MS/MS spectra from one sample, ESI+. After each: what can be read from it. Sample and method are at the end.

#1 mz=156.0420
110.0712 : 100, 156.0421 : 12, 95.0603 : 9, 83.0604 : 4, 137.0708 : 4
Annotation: Unassigned. Retention 18 s.

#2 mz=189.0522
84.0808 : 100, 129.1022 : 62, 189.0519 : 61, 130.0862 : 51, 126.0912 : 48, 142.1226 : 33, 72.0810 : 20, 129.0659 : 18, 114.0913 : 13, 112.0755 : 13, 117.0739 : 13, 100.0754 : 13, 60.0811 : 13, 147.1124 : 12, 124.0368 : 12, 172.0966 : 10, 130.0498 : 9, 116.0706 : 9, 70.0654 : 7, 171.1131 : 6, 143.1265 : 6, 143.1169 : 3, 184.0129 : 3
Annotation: Low-mass fragments fit 130.0498 C5H8NO3+, 129.0659 C5H9N2O2+, 112.0755 C6H10NO+, 100.0754 C5H10NO+, 84.0808 C5H10N+, 72.0810 C4H10N+, 70.0654 C4H8N+, 60.0811 C3H10N+. Retention 18 s.

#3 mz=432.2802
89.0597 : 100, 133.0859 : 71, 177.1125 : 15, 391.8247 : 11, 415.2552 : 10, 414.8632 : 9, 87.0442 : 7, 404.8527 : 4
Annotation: Likely Nonaethylene glycol, OCCOCCOCCOCCOCCOCCOCCOCCOCCO (C18H38O10, [M+NH4]+). Class: Organooxygen compounds. (p = 0.87). Retention 13 s.
Annotated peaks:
87.0442 = C4H7O2+
89.0597 = C4H9O2+
177.1125 = C8H17O4+
415.2552 = C18H39O10+
Possible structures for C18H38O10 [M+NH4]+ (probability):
Nonaethylene glycol, OCCOCCOCCOCCOCCOCCOCCOCCOCCO: 0.87
something else: 0.13

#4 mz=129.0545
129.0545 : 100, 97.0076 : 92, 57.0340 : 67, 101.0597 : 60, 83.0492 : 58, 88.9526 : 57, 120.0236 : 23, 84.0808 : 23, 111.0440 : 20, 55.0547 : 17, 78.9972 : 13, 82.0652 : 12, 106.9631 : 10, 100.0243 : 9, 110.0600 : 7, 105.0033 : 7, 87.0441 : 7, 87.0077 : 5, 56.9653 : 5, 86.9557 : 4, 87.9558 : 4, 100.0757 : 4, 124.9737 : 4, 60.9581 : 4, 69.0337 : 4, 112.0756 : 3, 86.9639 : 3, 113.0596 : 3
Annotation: Mass differences fit H2O to 111.0440, CO to 101.0597, CH2O2 to 83.0492, C2H2O3 to 55.0547. Low-mass fragments fit 111.0440 C6H7O2+, 101.0597 C5H9O2+, 87.0441 C4H7O2+, 87.0077 C3H3O3+, 83.0492 C5H7O+, 57.0340 C3H5O+, 55.0547 C4H7+. Retention 13 s.

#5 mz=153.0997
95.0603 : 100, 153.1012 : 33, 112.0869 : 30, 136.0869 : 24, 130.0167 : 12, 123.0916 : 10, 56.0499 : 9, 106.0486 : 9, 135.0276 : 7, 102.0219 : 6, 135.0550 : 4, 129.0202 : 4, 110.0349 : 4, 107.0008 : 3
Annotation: The ion is C6H14N2NaO+. Another ion of the same compound would help confirm this. Retention 17 s.

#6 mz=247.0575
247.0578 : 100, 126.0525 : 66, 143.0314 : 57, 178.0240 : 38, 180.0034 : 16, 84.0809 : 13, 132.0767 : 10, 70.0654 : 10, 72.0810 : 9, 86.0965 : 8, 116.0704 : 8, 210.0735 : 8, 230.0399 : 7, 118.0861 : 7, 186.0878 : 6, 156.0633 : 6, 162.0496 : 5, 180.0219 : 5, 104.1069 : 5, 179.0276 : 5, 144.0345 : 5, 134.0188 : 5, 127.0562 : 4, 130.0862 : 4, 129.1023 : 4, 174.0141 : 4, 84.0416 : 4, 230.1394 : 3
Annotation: Low-mass fragments fit 130.0862 C6H12NO2+, 118.0861 C5H12NO2+, 116.0704 C5H10NO2+, 86.0965 C5H12N+, 84.0809 C5H10N+, 72.0810 C4H10N+, 70.0654 C4H8N+. Retention 17 s.

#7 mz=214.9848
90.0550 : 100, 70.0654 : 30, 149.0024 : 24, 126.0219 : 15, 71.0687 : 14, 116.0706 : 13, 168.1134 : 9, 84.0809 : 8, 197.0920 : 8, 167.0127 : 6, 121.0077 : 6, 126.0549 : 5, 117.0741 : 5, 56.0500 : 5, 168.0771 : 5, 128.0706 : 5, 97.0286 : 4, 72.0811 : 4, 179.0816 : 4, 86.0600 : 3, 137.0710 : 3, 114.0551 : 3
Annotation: No annotation. Retention 15 s.

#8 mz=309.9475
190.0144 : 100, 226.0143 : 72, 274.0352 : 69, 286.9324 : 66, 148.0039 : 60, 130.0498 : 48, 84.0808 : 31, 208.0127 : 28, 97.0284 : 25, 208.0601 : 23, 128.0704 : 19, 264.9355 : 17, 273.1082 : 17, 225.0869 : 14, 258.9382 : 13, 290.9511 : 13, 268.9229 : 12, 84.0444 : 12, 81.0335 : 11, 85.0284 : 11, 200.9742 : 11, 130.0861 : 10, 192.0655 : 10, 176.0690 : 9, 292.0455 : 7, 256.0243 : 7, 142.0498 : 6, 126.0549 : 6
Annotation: Reads as inorganic or metal-containing ion. A better scan would help confirm this. (p = 0.77). Retention 14 s.

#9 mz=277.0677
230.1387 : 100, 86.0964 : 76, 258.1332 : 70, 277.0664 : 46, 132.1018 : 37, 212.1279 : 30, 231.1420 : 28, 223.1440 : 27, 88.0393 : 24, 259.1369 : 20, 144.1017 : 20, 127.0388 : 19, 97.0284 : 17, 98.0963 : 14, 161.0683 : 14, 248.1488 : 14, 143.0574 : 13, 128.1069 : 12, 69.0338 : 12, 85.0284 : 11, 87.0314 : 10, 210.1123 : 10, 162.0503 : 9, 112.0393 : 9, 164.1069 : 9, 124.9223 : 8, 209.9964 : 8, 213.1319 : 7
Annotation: Low-mass fragments fit 144.1017 C7H14NO2+, 132.1018 C6H14NO2+, 128.1069 C7H14NO+, 127.0388 C6H7O3+, 112.0393 C5H6NO2+, 98.0963 C6H12N+, 97.0284 C5H5O2+, 88.0393 C3H6NO2+, 86.0964 C5H12N+, 85.0284 C4H5O2+, 69.0338 C4H5O+. Retention 18 s.

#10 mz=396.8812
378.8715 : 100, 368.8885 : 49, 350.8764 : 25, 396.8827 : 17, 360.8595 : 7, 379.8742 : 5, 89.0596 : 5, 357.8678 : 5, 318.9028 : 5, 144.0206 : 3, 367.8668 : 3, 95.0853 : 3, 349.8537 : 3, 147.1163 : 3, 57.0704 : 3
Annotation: Reads as inorganic or metal-containing ion. (p = 0.80). Retention 13 s.

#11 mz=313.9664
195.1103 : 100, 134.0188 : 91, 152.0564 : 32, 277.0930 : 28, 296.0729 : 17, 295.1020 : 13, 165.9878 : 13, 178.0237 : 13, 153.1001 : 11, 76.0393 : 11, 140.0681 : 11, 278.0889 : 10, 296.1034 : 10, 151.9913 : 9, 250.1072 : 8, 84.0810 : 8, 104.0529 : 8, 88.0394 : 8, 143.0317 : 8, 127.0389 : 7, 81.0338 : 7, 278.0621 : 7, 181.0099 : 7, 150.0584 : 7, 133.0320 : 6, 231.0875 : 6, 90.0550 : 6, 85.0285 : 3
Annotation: Low-mass fragments fit 90.0550 C3H8NO2+, 88.0394 C3H6NO2+, 84.0810 C5H10N+, 81.0338 C5H5O+, 76.0393 C2H6NO2+. Retention 15 s.

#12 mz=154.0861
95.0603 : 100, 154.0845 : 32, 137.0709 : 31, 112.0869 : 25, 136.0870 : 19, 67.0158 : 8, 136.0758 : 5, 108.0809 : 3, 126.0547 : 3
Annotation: The ion is C8H12NO2+. A better scan would help confirm this. Some main peaks are unassigned, so the spectrum may be mixed. Retention 15 s.

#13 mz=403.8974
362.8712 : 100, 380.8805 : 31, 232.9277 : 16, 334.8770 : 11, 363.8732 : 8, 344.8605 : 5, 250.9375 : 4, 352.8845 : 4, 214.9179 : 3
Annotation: Reads as inorganic or metal-containing ion. (p = 0.80). Retention 12 s.

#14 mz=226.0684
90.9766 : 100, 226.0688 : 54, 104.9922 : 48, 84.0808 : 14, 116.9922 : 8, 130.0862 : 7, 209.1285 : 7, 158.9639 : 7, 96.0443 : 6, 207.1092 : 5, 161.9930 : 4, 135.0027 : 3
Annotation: Best ion formula, uncertain: C8H13NNaO5+. A better scan would help confirm this. Some main peaks are unassigned, so the spectrum may be mixed. Retention 17 s.

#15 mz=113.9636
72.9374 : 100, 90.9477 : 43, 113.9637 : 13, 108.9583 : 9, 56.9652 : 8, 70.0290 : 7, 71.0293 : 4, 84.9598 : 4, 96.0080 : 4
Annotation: Reads as iron adduct ion (FeC2H4NO+). (p = 0.97). Retention 14 s.

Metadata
Species: Homo sapiens
Acquired on: Q Exactive
Study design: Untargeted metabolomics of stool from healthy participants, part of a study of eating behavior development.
Run details: extract: ethanol-water (9:1); clinical group: healthy; material: stool; method: C18 RP-UHPLC, Q Exactive, positive mode
Study: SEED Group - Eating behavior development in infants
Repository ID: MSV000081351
